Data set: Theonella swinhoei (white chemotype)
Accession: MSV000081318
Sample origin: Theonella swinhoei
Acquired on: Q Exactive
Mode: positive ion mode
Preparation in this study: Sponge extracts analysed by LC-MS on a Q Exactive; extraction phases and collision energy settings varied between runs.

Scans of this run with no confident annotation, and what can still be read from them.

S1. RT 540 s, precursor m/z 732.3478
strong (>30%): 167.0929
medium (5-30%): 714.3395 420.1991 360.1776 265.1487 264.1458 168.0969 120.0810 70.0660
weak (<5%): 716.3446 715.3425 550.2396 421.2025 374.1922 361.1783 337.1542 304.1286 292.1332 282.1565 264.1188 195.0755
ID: By mass alone: 120.0810 C8H10N+, 70.0660 C4H8N+. Formula: undetermined. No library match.

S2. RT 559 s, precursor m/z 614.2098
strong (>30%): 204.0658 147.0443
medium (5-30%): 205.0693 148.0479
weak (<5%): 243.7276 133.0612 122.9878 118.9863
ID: Candidate ion formulas, none certain: C31H33N3NaO9+ (92% of fragment height). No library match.

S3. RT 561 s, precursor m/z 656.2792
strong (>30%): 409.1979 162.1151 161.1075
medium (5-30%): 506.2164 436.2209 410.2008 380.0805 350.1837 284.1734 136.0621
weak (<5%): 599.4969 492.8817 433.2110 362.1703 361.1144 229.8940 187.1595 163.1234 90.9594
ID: By mass alone: 161.1075 C10H13N2+, 136.0621 C5H6N5+. Formula: undetermined. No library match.
